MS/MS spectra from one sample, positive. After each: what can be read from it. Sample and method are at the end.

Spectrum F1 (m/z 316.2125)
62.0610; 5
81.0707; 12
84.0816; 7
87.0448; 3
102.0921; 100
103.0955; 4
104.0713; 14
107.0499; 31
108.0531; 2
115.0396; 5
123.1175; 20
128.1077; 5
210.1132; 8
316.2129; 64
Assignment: Ion C16H30NO5+, likely [M+H]+ of C16H29NO5; structure open. RT 6.9 min.
Peaks:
- 316.2129 = precursor
- 128.1077 = C7H14NO+ (loss of C9H16O4)
- 123.1175 = C9H15+ (loss of C7H15NO5)
- 115.0396 = C5H7O3+
- 107.0499 = C7H7O+
- 104.0713 = C4H10NO2+
- 102.0921 = C5H12NO+
- 84.0816 = C5H10N+
- 81.0707 = C6H9+
- 62.0610 = C2H8NO+
Structure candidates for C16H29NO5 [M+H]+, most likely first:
- COC(=O)CCC(=O)OCCN1C(C)(C)CC(O)CC1(C)C (0.11)
- CC1(C)CC(OC(=O)CCCC(=O)O)CC(C)(C)N1CCO (in silico) (0.03)
- COC(=O)CCC(=O)OC1CC(C)(C)N(CCO)C(C)(C)C1 (in silico) (0.03)
- other (0.83)

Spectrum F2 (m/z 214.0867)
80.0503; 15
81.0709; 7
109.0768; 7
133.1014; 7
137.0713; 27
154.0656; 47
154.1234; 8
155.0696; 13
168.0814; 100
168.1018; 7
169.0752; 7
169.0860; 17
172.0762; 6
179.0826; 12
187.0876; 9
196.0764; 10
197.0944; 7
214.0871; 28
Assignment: Ion C13H12NO2+, likely [M+H]+ of C13H11NO2; structure open. RT 6.9 min.
Peaks:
- 214.0871 = precursor
- 196.0764 = C13H10NO+ (loss of H2O)
- 172.0762 = C11H10NO+ (loss of C2H2O)
- 168.0814 = C12H10N+ (loss of CH2O2)
- 154.0656 = C11H8N+ (loss of C2H4O2)
- 80.0503 = C5H6N+ (loss of C8H6O2)

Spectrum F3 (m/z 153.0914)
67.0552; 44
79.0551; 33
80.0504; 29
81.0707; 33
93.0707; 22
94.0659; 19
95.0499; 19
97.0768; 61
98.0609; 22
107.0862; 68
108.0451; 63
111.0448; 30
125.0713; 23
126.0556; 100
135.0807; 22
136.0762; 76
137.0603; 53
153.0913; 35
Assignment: Ion C9H13O2+, likely [M+H]+ of C9H12O2; structure open. RT 6.9 min.

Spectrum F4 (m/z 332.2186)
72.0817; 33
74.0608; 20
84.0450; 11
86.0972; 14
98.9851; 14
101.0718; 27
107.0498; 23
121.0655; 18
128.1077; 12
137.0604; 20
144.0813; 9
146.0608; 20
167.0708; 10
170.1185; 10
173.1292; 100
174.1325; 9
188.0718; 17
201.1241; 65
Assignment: Ion formula probably C15H30N3O5+. RT 6.9 min.
Peaks:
- 201.1241 = C9H17N2O3+ (loss of C6H13NO2)
- 173.1292 = C8H17N2O2+ (loss of C7H13NO3)
- 170.1185 = C9H16NO2+ (loss of C6H14N2O3)
- 167.0708 = C9H11O3+ (loss of C6H19N3O2)
- 146.0608 = C9H8NO+ (loss of C6H22N2O4)
- 144.0813 = C10H10N+ (loss of C5H20N2O5)
- 137.0604 = C8H9O2+ (loss of C7H21N3O3)
- 128.1077 = C7H14NO+
- 121.0655 = C8H9O+
- 107.0498 = C7H7O+
- 101.0718 = C4H9N2O+
- 86.0972 = C5H12N+
- 84.0450 = C4H6NO+
- 74.0608 = C3H8NO+
- 72.0817 = C4H10N+
Structure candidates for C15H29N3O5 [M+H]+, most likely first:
- Thr-Val-Leu, CC(C)CC(NC(=O)C(NC(=O)C(N)C(C)O)C(C)C)C(=O)O (0.19)
- Ser-Leu-Ile, CCC(C)C(NC(=O)C(CC(C)C)NC(=O)C(N)CO)C(=O)O (0.07)
- Ser-Leu-Leu, CC(C)CC(NC(=O)C(CC(C)C)NC(=O)C(N)CO)C(=O)O (0.06)
- Ser-Ile-Ile, CCC(C)C(NC(=O)C(NC(=O)C(N)CO)C(C)CC)C(=O)O (0.06)
- Thr-Val-Ile, CCC(C)C(NC(=O)C(NC(=O)C(N)C(C)O)C(C)C)C(=O)O (0.04)
- other (0.58)

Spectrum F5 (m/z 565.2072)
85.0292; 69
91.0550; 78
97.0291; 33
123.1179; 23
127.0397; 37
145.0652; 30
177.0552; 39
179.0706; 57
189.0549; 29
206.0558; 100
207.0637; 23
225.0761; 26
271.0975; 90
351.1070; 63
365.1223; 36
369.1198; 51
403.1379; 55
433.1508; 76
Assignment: By mass alone: 145.0652 C10H9O+, 127.0397 C6H7O3+, 123.1179 C9H15+, 97.0291 C5H5O2+, 91.0550 C7H7+, 85.0292 C4H5O2+. No formula scored well. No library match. RT 6.9 min.

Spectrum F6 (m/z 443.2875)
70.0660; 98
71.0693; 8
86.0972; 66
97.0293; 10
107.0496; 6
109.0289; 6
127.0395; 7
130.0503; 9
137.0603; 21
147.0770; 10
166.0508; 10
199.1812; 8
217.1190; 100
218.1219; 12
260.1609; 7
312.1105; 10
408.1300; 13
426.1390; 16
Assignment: Tentatively CCC(C)C(N)C(=O)NC(C(=O)N1CCCC1C(=O)NC(CC(C)C)C(=O)O)C(C)O or a related isomer (C21H38N4O6, [M+H]+). RT 6.9 min.
Peaks:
- 217.1190 = C9H17N2O4+
- 199.1812 = C11H23N2O+
- 166.0508 = C8H8NO3+
- 147.0770 = C5H11N2O3+
- 137.0603 = C8H9O2+
- 130.0503 = C5H8NO3+
- 127.0395 = C6H7O3+
- 109.0289 = C6H5O2+
- 107.0496 = C7H7O+
- 97.0293 = C5H5O2+
- 86.0972 = C5H12N+
- 70.0660 = C4H8N+

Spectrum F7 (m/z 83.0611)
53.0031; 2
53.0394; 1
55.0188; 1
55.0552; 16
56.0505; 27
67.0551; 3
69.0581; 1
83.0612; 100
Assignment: Ion formula probably C4H7N2+. RT 6.9 min.
Peaks:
- 83.0612 = precursor
- 56.0505 = C3H6N+ (loss of HCN)
Structure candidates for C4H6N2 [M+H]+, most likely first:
- Fomepizole, Cc1cn[nH]c1 (0.09)
- 4-methylimidazole, Cc1cnc[nH]1 (0.07)
- 1-Methylimidazole, Cn1ccnc1 (0.05)
- 2-Methylimidazole, Cc1ncc[nH]1 (0.04)
- other (0.75)

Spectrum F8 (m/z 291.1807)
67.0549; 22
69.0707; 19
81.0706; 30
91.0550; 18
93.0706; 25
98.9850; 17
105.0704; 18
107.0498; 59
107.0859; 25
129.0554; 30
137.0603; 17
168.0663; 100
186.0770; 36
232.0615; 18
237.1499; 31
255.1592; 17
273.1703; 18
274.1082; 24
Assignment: Losses from the precursor: H2O to 273.1703, 2 H2O to 255.1592, 3 H2O to 237.1499. By mass alone: 129.0554 C6H9O3+, 91.0550 C7H7+, 81.0706 C6H9+, 69.0707 C5H9+, 67.0549 C5H7+. No formula scored well. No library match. RT 6.9 min.

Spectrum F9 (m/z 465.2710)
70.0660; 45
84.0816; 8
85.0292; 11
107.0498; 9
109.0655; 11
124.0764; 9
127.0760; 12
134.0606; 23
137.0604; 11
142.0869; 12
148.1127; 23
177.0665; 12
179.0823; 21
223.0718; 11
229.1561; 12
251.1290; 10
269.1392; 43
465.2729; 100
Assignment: Ion C21H38N4NaO6+, likely [M+Na]+ of C21H38N4O6; structure open. Another ion of the same compound would help confirm this. RT 6.9 min.
Peaks:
- 465.2729 = precursor
- 269.1392 = C14H21O5+ (loss of C7H17N4NaO)
- 229.1561 = C11H21N2O3+
- 223.0718 = C10H11N2O4+
- 179.0823 = C9H11N2O2+
- 177.0665 = C9H9N2O2+
- 148.1127 = C10H14N+
- 142.0869 = C7H12NO2+
- 137.0604 = C8H9O2+
- 134.0606 = C8H8NO+
- 127.0760 = C7H11O2+
- 124.0764 = C7H10NO+
- 109.0655 = C7H9O+
- 107.0498 = C7H7O+
- 85.0292 = C4H5O2+
- 84.0816 = C5H10N+
- 70.0660 = C4H8N+

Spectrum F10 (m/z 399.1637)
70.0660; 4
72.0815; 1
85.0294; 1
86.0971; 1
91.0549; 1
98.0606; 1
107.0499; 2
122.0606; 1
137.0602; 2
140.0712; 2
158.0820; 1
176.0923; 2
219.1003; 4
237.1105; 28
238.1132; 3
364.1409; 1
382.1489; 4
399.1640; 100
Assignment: Losses from the precursor: C6H10O5 to 237.1105, C6H12O6 to 219.1003. By mass alone: 140.0712 C7H10NO2+, 107.0499 C7H7O+, 86.0971 C5H12N+. No formula scored well. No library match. RT 7.0 min.

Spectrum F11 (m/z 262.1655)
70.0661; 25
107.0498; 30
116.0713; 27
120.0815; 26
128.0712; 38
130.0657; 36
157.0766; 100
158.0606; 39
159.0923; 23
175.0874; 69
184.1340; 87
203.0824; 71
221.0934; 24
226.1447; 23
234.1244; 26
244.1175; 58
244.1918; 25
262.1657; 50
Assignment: Ion formula probably C12H24NO5+. This scan alone may not settle the call. RT 7.0 min.

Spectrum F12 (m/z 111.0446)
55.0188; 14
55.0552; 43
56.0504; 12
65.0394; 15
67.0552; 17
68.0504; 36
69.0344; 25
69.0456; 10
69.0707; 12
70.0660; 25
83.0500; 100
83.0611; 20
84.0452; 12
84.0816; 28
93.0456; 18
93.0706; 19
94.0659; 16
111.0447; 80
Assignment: Losses from the precursor: CO to 83.0500, C2H2O to 69.0344, CO2 to 67.0552, CH2O2 to 65.0394. By mass alone: 83.0500 C5H7O+. No formula scored well. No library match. RT 7.0 min.

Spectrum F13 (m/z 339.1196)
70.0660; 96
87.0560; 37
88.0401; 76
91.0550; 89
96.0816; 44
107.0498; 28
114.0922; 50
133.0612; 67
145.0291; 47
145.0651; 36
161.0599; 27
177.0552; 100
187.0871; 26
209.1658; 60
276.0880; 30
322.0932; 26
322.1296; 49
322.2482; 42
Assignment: Ion C15H19N2O7+, likely [M+H]+ of C15H18N2O7; structure open. RT 7.0 min.
Peaks:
- 322.0932 = C15H16NO7+ (loss of NH3)
- 276.0880 = C14H14NO5+ (loss of CH5NO2)
- 187.0871 = C11H11N2O+ (loss of C4H8O6)
- 177.0552 = C10H9O3+ (loss of C5H10N2O4)
- 161.0599 = C10H9O2+ (loss of C5H10N2O5)
- 145.0651 = C10H9O+ (loss of C5H10N2O6)
- 145.0291 = C9H5O2+ (loss of C6H14N2O5)
- 133.0612 = C4H9N2O3+
- 114.0922 = C6H12NO+
- 107.0498 = C7H7O+
- 96.0816 = C6H10N+
- 91.0550 = C7H7+
- 88.0401 = C3H6NO2+
- 87.0560 = C3H7N2O+
- 70.0660 = C4H8N+

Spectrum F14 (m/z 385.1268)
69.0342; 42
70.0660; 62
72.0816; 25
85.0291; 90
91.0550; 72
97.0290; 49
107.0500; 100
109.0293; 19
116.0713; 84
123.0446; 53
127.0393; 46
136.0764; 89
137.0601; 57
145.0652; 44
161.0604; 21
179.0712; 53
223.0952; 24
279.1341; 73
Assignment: By mass alone: 145.0652 C10H9O+, 136.0764 C8H10NO+, 127.0393 C6H7O3+, 123.0446 C7H7O2+, 116.0713 C5H10NO2+, 109.0293 C6H5O2+, 107.0500 C7H7O+, 97.0290 C5H5O2+, 91.0550 C7H7+, 85.0291 C4H5O2+, 72.0816 C4H10N+, 69.0342 C4H5O+. No formula scored well. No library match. RT 7.0 min.

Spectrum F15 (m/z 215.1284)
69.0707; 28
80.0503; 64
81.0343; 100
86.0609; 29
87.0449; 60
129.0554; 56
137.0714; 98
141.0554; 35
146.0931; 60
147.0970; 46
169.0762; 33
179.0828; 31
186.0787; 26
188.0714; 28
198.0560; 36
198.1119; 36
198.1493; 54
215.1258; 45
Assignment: Losses from the precursor: C6H10O4 to 69.0707. By mass alone: 146.0931 C5H12N3O2+, 141.0554 C7H9O3+, 129.0554 C6H9O3+, 87.0449 C4H7O2+, 81.0343 C5H5O+, 80.0503 C5H6N+, 69.0707 C5H9+. No formula scored well. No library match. RT 7.0 min.

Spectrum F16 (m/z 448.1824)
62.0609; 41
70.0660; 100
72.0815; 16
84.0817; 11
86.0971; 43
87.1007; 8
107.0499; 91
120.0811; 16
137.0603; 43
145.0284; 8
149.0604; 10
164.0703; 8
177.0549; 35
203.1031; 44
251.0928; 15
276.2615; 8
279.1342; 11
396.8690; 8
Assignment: The ion is C19H30NO11+. This scan alone may not settle the call. RT 7.0 min.
Peaks:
- 251.0928 = C13H15O5+ (loss of C6H15NO6)
- 177.0549 = C10H9O3+
- 149.0604 = C9H9O2+
- 145.0284 = C9H5O2+
- 137.0603 = C8H9O2+
- 107.0499 = C7H7O+

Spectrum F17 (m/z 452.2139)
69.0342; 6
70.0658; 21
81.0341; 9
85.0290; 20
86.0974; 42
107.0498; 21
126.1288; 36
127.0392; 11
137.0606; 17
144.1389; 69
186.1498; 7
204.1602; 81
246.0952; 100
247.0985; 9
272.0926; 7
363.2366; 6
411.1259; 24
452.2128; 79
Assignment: Ion formula probably C19H34NO11+. Another ion of the same compound would help confirm this. RT 7.0 min.
Peaks:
- 452.2128 = precursor
- 204.1602 = C10H22NO3+
- 186.1498 = C10H20NO2+
- 144.1389 = C8H18NO+
- 137.0606 = C8H9O2+
- 127.0392 = C6H7O3+
- 126.1288 = C8H16N+
- 107.0498 = C7H7O+
- 86.0974 = C5H12N+
- 85.0290 = C4H5O2+
- 81.0341 = C5H5O+
- 70.0658 = C4H8N+
- 69.0342 = C4H5O+

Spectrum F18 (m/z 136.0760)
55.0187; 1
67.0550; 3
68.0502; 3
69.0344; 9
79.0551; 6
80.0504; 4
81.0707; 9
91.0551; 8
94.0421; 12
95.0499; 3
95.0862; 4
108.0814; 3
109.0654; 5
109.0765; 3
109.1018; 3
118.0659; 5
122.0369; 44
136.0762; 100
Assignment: The ion is C8H10NO+. RT 7.0 min.
Peaks:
- 136.0762 = precursor
- 118.0659 = C8H8N+ (loss of H2O)
- 109.0654 = C7H9O+ (loss of HCN)
- 108.0814 = C7H10N+ (loss of CO)
- 95.0499 = C6H7O+ (loss of C2H3N)
- 94.0421 = C6H6O+•
- 91.0551 = C7H7+ (loss of CH3NO)
- 81.0707 = C6H9+ (loss of C2HNO)
- 80.0504 = C5H6N+ (loss of C3H4O)
- 79.0551 = C6H7+ (loss of C2H3NO)
- 69.0344 = C4H5O+ (loss of C4H5N)
- 68.0502 = C4H6N+ (loss of C4H4O)
- 67.0550 = C5H7+ (loss of C3H3NO)

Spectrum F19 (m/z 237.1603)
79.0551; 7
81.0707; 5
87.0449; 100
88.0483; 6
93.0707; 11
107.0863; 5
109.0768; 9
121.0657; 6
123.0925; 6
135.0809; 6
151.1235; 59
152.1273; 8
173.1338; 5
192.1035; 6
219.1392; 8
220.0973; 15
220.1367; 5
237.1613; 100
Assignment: Ion formula probably C13H21N2O2+. RT 7.0 min.
Peaks:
- 237.1613 = precursor
- 192.1035 = C11H14NO2+ (loss of C2H7N)
- 151.1235 = C9H15N2+ (loss of C4H6O2)
- 135.0809 = C9H11O+ (loss of C4H10N2O)
- 123.0925 = C7H11N2+ (loss of C6H10O2)
- 121.0657 = C8H9O+ (loss of C5H12N2O)
- 109.0768 = C6H9N2+ (loss of C7H12O2)
- 107.0863 = C8H11+ (loss of C5H10N2O2)
- 93.0707 = C7H9+ (loss of C6H12N2O2)
- 87.0449 = C4H7O2+ (loss of C9H14N2)
- 81.0707 = C6H9+ (loss of C7H12N2O2)
- 79.0551 = C6H7+ (loss of C7H14N2O2)

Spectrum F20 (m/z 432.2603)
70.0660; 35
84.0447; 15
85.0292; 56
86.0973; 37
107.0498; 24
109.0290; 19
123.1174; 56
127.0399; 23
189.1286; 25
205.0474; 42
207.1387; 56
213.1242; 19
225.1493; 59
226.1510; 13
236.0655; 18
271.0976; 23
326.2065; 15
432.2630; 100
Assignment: By mass alone: 127.0399 C6H7O3+, 123.1174 C9H15+, 109.0290 C6H5O2+, 107.0498 C7H7O+, 86.0973 C5H12N+, 85.0292 C4H5O2+, 84.0447 C4H6NO+. No formula scored well. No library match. RT 7.0 min.

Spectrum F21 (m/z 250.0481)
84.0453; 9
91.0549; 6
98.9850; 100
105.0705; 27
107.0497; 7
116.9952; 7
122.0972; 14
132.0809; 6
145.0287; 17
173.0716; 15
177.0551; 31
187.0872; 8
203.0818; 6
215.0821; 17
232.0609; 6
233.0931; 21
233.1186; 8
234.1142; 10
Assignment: Ion formula probably C10H13KNO4+. Another ion of the same compound would help confirm this. RT 7.0 min.
Peaks:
- 177.0551 = C10H9O3+ (loss of H4KNO)
- 145.0287 = C9H5O2+ (loss of CH8KNO2)
- 132.0809 = C9H10N+ (loss of CH3KO4)
- 122.0972 = C8H12N+ (loss of C2HKO4)
- 116.9952 = C2H6KO3+ (loss of C8H7NO)
- 107.0497 = C7H7O+ (loss of C3H6KNO3)
- 105.0705 = C8H9+ (loss of C2H4KNO4)
- 98.9850 = C2H4KO2+ (loss of C8H9NO2)
- 91.0549 = C7H7+ (loss of C3H6KNO4)
- 84.0453 = C4H6NO+ (loss of C6H7KO3)

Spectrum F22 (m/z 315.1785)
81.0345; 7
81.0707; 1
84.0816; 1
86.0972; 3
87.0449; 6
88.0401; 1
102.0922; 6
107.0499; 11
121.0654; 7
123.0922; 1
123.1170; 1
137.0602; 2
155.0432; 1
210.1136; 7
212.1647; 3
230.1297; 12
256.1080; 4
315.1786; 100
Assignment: By mass alone: 123.0922 C7H11N2+, 121.0654 C8H9O+, 107.0499 C7H7O+, 102.0922 C5H12NO+, 88.0401 C3H6NO2+, 87.0449 C4H7O2+, 86.0972 C5H12N+, 84.0816 C5H10N+, 81.0707 C6H9+. No formula scored well. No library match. RT 7.0 min.

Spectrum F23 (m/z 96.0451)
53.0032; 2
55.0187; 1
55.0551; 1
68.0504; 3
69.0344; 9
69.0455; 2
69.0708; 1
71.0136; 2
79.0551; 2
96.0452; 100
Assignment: Losses from the precursor: HCN to 69.0344, CO to 68.0504. No formula scored well. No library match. RT 7.0 min.

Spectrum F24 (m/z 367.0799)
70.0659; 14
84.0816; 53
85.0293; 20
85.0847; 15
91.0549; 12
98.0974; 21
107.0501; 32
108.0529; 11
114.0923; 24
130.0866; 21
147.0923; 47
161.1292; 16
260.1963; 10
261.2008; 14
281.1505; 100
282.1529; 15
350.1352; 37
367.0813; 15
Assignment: By mass alone: 161.1292 C7H17N2O2+, 147.0923 C9H11N2+, 130.0866 C6H12NO2+, 114.0923 C6H12NO+, 107.0501 C7H7O+, 91.0549 C7H7+, 85.0293 C4H5O2+, 84.0816 C5H10N+, 70.0659 C4H8N+. No formula scored well. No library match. RT 7.0 min.

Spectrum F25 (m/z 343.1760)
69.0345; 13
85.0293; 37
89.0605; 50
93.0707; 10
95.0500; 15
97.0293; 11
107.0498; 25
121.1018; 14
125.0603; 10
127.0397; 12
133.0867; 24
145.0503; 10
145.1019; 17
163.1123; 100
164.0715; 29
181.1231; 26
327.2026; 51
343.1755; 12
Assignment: Ion C17H27O7+, likely [M+H]+ of C17H26O7; structure open. RT 7.0 min.
Peaks:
- 343.1755 = precursor
- 181.1231 = C11H17O2+ (loss of C6H10O5)
- 163.1123 = C11H15O+ (loss of C6H12O6)
- 145.1019 = C11H13+ (loss of C6H14O7)
- 145.0503 = C6H9O4+ (loss of C11H18O3)
- 133.0867 = C6H13O3+
- 127.0397 = C6H7O3+
- 125.0603 = C7H9O2+
- 121.1018 = C9H13+
- 107.0498 = C7H7O+
- 97.0293 = C5H5O2+
- 95.0500 = C6H7O+
- 93.0707 = C7H9+
- 89.0605 = C4H9O2+
- 85.0293 = C4H5O2+
- 69.0345 = C4H5O+
Structure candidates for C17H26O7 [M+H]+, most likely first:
- Jasmolone glucoside, CCC=CCC1=C(C)C(OC2OC(CO)C(O)C(O)C2O)CC1=O (0.13)
- other (0.87)

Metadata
Source: Cyrtopodium glutiniferum
Mass spectrometer: Q Exactive Plus
Preparation in this study: Orchid extracts analysed on a Q Exactive Plus mass spectrometer.
Project: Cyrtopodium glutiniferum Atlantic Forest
